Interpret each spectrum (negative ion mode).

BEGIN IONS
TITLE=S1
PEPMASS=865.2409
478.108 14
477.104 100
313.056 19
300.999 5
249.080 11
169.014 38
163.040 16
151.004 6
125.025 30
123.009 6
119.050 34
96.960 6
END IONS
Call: Best ion formula, uncertain: C39H45O22-. Confidence 0.58. CE 27.5.
Peaks:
- 477.104 C22H21O12-
- 313.056 C13H13O9-
- 169.014 C7H5O5-
- 163.040 C9H7O3-
- 125.025 C6H5O3-
- 119.050 C8H7O-

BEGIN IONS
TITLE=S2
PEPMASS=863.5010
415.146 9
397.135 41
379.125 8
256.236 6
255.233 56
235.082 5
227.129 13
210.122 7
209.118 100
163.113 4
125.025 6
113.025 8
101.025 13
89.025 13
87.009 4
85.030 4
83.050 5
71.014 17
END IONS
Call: Best ion formula, uncertain: C43H75O17-. Confidence 0.62. CE 27.5.
Peaks:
- 415.146 C15H27O13-
- 397.135 C15H25O12-
- 379.125 C15H23O11-
- 255.233 C16H31O2-
- 235.082 C9H15O7-
- 227.129 C12H19O4-
- 209.118 C12H17O3-
- 163.113 C11H15O-
- 125.025 C6H5O3-
- 113.025 C5H5O3-
- 101.025 C4H5O3-
- 89.025 C3H5O3-
- 87.009 C3H3O3-
- 85.030 C4H5O2-
- 83.050 C5H7O-
- 71.014 C3H3O2-

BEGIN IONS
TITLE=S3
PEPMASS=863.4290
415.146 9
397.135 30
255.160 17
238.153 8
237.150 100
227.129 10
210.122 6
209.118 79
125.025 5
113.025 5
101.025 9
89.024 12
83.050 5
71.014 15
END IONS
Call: Small ions: 101.025 C4H5O3-, 89.024 C3H5O3-, 71.014 C3H3O2-. CE 27.5.

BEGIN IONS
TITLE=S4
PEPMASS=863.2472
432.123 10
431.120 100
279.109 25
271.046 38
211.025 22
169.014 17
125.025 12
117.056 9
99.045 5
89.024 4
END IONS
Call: The ion at 431.120 would be the monomer if this is a proton-bound dimer. Small ions: 125.025 C6H5O3-, 117.056 C5H9O3-. CE 27.5.

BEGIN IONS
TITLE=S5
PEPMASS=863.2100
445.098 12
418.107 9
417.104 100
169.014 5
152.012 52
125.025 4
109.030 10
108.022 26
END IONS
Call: Best ion formula, uncertain: C35H43O25-. Confidence 0.53. CE 27.5.
Peaks:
- 445.098 C18H21O13-
- 417.104 C17H21O12-
- 169.014 C7H5O5-
- 152.012 C7H4O4-•
- 125.025 C6H5O3-
- 109.030 C6H5O2-
- 108.022 C6H4O2-•

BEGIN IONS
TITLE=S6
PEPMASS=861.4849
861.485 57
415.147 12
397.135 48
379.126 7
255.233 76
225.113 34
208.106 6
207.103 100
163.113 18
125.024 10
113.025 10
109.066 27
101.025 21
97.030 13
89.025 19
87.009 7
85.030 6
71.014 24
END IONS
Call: Likely formula C43H74O17 ([M-H]-, ion C43H73O17-). Confidence 0.77. CE 27.5.
Peaks:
- 861.485 C43H73O17- precursor
- 415.147 C15H27O13-
- 397.135 C15H25O12-
- 379.126 C15H23O11-
- 255.233 C16H31O2-
- 225.113 C12H17O4-
- 207.103 C12H15O3-
- 163.113 C11H15O-
- 125.024 C6H5O3-
- 113.025 C5H5O3-
- 109.066 C7H9O-
- 101.025 C4H5O3-
- 97.030 C5H5O2-
- 89.025 C3H5O3-
- 87.009 C3H3O3-
- 85.030 C4H5O2-
- 71.014 C3H3O2-

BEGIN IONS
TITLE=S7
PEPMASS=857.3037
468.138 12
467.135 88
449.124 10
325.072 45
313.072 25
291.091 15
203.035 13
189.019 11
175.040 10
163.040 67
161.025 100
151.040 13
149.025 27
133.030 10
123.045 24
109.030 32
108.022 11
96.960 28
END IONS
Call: Small ions: 123.045 C7H7O2-, 109.030 C6H5O2-. CE 27.5.

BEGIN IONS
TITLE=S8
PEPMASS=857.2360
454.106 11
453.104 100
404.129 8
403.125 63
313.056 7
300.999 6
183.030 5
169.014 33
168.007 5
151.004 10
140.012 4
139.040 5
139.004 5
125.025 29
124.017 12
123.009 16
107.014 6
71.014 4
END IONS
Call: Best ion formula, uncertain: C37H45O23-. Confidence 0.84. CE 27.5.
Peaks:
- 453.104 C20H21O12-
- 403.125 C17H23O11-
- 313.056 C13H13O9-
- 183.030 C8H7O5-
- 169.014 C7H5O5-
- 139.040 C7H7O3-
- 125.025 C6H5O3-
- 124.017 C6H4O3-•
- 71.014 C3H3O2-

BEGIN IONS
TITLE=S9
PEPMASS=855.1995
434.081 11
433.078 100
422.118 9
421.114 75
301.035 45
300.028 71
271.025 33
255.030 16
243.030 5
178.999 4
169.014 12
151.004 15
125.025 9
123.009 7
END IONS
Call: Best ion formula, uncertain: C40H39O21-. Confidence 0.74. CE 27.5.
Peaks:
- 433.078 C20H17O11-
- 421.114 C20H21O10-
- 300.028 C15H8O7-•
- 243.030 C13H7O5-
- 169.014 C7H5O5-
- 125.025 C6H5O3-

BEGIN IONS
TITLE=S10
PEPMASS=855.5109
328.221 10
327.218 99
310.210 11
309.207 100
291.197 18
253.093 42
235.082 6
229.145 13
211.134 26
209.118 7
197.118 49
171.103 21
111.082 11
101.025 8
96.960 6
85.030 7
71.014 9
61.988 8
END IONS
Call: Small ions: 171.103 C9H15O3-, 111.082 C7H11O-, 101.025 C4H5O3-, 85.030 C4H5O2-, 71.014 C3H3O2-. CE 27.5.

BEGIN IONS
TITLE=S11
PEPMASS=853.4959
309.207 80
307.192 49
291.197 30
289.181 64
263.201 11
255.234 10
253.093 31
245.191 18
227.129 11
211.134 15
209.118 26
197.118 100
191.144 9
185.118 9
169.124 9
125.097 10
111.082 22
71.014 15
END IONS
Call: Small ions: 169.124 C10H17O2-, 125.097 C8H13O-, 111.082 C7H11O-, 71.014 C3H3O2-. CE 27.5.

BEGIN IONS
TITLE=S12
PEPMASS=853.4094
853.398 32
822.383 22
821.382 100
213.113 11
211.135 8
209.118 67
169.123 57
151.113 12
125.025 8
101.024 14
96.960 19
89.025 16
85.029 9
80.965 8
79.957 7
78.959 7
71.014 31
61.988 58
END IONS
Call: Small ions: 169.123 C10H17O2-, 151.113 C10H15O-, 125.025 C6H5O3-, 101.024 C4H5O3-, 89.025 C3H5O3-, 85.029 C4H5O2-, 71.014 C3H3O2-. Often a marker: 89.025 (lactate); isomers are possible. CE 27.5.

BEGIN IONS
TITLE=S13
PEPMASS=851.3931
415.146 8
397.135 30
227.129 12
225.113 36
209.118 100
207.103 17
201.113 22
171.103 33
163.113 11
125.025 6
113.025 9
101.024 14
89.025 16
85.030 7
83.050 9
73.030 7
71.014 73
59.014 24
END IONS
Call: Small ions: 171.103 C9H15O3-, 163.113 C11H15O-, 125.025 C6H5O3-, 113.025 C5H5O3-, 101.024 C4H5O3-, 89.025 C3H5O3-, 85.030 C4H5O2-, 83.050 C5H7O-, 73.030 C3H5O2-, 71.014 C3H3O2-, 59.014 C2H3O2-. Often a marker: 89.025 (lactate); isomers are possible. CE 27.5.

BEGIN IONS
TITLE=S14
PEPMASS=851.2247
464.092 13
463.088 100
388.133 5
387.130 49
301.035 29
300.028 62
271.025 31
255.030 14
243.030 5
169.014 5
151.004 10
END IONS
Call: Best ion formula, uncertain: C38H43O22-. Confidence 0.60. CE 27.5.
Peaks:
- 463.088 C21H19O12-
- 387.130 C17H23O10-
- 300.028 C15H8O7-•
- 243.030 C13H7O5-
- 169.014 C7H5O5-

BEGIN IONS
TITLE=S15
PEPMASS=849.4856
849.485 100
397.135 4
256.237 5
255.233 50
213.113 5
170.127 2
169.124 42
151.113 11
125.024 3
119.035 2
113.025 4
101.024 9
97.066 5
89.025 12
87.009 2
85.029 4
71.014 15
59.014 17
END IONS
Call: Likely formula C42H74O17 ([M-H]-, ion C42H73O17-). Confidence 0.83. CE 27.5.
Peaks:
- 849.485 C42H73O17- precursor
- 397.135 C15H25O12-
- 255.233 C16H31O2-
- 213.113 C11H17O4-
- 169.124 C10H17O2-
- 151.113 C10H15O-
- 125.024 C6H5O3-
- 119.035 C4H7O4-
- 113.025 C5H5O3-
- 101.024 C4H5O3-
- 97.066 C6H9O-
- 89.025 C3H5O3-
- 87.009 C3H3O3-
- 85.029 C4H5O2-
- 71.014 C3H3O2-
- 59.014 C2H3O2-

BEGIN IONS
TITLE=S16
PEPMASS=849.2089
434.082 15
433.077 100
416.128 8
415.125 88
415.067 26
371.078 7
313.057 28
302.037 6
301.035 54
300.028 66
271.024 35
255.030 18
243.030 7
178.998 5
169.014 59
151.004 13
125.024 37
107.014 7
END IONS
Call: Best ion formula, uncertain: C38H41O22-. Confidence 0.75. CE 27.5.
Peaks:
- 433.077 C20H17O11-
- 415.125 C18H23O11-
- 415.067 C20H15O10-
- 371.078 C19H15O8-
- 313.057 C13H13O9-
- 300.028 C15H8O7-•
- 243.030 C13H7O5-
- 169.014 C7H5O5-
- 125.024 C6H5O3-

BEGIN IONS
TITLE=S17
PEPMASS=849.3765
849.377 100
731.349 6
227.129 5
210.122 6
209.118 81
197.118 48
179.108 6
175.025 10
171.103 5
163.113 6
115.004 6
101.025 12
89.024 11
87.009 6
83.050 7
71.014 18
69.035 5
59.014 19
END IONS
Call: Best ion formula, uncertain: C39H61O20-. Confidence 0.77. CE 27.5.
Peaks:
- 849.377 C39H61O20- precursor
- 731.349 C35H55O16- (C4H6O4 lost)
- 227.129 C12H19O4-
- 209.118 C12H17O3-
- 197.118 C11H17O3-
- 179.108 C11H15O2-
- 175.025 C6H7O6-
- 171.103 C9H15O3-
- 163.113 C11H15O-
- 115.004 C4H3O4-
- 101.025 C4H5O3-
- 89.024 C3H5O3-
- 87.009 C3H3O3-
- 83.050 C5H7O-
- 71.014 C3H3O2-
- 69.035 C4H5O-
- 59.014 C2H3O2-

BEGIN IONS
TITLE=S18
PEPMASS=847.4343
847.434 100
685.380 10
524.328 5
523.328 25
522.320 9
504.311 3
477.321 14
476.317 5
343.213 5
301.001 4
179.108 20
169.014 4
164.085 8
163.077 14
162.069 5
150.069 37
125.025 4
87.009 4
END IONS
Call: Best ion formula, uncertain: C41H67O18-. Confidence 0.63. CE 27.5.
Peaks:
- 847.434 C41H67O18- precursor
- 685.380 C35H57O13- (C6H10O5 lost)
- 523.328 C29H47O8-
- 522.320 C29H46O8-•
- 343.213 C18H31O6-
- 179.108 C11H15O2-
- 169.014 C7H5O5-
- 164.085 C10H12O2-•
- 163.077 C10H11O2-
- 162.069 C10H10O2-•
- 150.069 C9H10O2-•
- 125.025 C6H5O3-
- 87.009 C3H3O3-

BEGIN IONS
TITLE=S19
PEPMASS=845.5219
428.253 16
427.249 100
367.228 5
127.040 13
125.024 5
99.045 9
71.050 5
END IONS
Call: Small ions: 127.040 C6H7O3-, 99.045 C5H7O2-. CE 27.5.

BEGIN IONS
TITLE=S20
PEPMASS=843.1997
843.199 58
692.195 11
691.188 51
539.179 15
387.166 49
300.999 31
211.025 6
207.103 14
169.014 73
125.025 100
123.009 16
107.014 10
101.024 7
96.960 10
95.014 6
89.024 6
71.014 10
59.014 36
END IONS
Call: Likely formula C39H40O21 ([M-H]-, ion C39H39O21-). Confidence 0.82. CE 27.5.
Peaks:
- 843.199 C39H39O21- precursor
- 691.188 C32H35O17- (C7H4O4 lost)
- 539.179 C25H31O13-
- 387.166 C18H27O9-
- 211.025 C9H7O6-
- 207.103 C12H15O3-
- 169.014 C7H5O5-
- 125.025 C6H5O3-
- 101.024 C4H5O3-
- 95.014 C5H3O2-
- 89.024 C3H5O3-
- 71.014 C3H3O2-
- 59.014 C2H3O2-

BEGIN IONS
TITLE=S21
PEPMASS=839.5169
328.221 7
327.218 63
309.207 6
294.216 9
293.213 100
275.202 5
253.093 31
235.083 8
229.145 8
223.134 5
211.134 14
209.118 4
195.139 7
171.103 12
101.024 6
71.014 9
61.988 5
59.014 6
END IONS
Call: Small ions: 171.103 C9H15O3-, 101.024 C4H5O3-, 71.014 C3H3O2-, 59.014 C2H3O2-. CE 27.5.

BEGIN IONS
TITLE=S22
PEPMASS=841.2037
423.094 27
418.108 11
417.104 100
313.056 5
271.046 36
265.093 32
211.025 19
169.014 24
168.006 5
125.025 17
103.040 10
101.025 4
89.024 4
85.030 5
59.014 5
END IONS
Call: Small ions: 125.025 C6H5O3-, 103.040 C4H7O3-, 59.014 C2H3O2-. CE 27.5.

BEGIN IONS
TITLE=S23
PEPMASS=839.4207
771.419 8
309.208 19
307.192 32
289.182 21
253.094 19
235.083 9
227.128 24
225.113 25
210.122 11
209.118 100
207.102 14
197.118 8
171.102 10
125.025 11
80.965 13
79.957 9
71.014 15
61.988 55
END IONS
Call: Small ions: 125.025 C6H5O3-, 71.014 C3H3O2-. CE 27.5.

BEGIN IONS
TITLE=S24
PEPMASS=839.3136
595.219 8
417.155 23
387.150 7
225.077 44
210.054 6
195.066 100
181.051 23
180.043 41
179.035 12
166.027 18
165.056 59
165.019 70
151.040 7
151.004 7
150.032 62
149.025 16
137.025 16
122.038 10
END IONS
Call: Tentatively 5'-Methoxyhedyotisol A, COc1cc(C(O)C(CO)Oc2c(OC)cc(C3OCC4C(c5cc(OC)c(OC(CO)C(O)c6cc(OC)c(O)c(OC)c6)c(OC)c5)OCC34)cc2OC)ccc1O or a related isomer (C43H52O17, [M-H]-). Class: Furanoid lignans. Confidence 0.52. CE 27.5.
Peaks:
- 595.219 C32H35O11-
- 225.077 C11H13O5-
- 195.066 C10H11O4-
- 181.051 C9H9O4-
- 180.043 C9H8O4-•
- 179.035 C9H7O4-
- 166.027 C8H6O4-•
- 165.056 C9H9O3-
- 165.019 C8H5O4-
- 151.040 C8H7O3-
- 150.032 C8H6O3-•
- 149.025 C8H5O3-
- 137.025 C7H5O3-
- 122.038 C7H6O2-•
Chance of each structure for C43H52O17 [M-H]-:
- 5'-Methoxyhedyotisol A, COc1cc(C(O)C(CO)Oc2c(OC)cc(C3OCC4C(c5cc(OC)c(OC(CO)C(O)c6cc(OC)c(O)c(OC)c6)c(OC)c5)OCC34)cc2OC)ccc1O 0.22
- COc1cc(C(O)C(CO)Oc2c(OC)cc(C(O)C(CO)Oc3c(OC)cc(C4OCC5C(c6cc(OC)c(O)c(OC)c6)OCC45)cc3OC)cc2OC)ccc1O 0.16
- COc1ccc(C(O)C(CO)Oc2c(OC)cc(C3OCC4C(c5cc(OC)c(OC(CO)C(O)c6cc(OC)c(O)c(OC)c6)c(OC)c5)OCC34)cc2OC)cc1O 0.05
- other 0.57

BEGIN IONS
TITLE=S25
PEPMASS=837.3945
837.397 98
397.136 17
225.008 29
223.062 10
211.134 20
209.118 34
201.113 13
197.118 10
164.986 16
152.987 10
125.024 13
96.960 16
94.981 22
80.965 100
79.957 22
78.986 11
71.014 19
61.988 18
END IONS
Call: Small ions: 125.024 C6H5O3-, 71.014 C3H3O2-. CE 27.5.

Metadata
Source given for the study: Syzygium hancei
Acquired on: Q Exactive
Study: Reference metabolome of Syzygium hancei, several tissues, redundant spectra removed
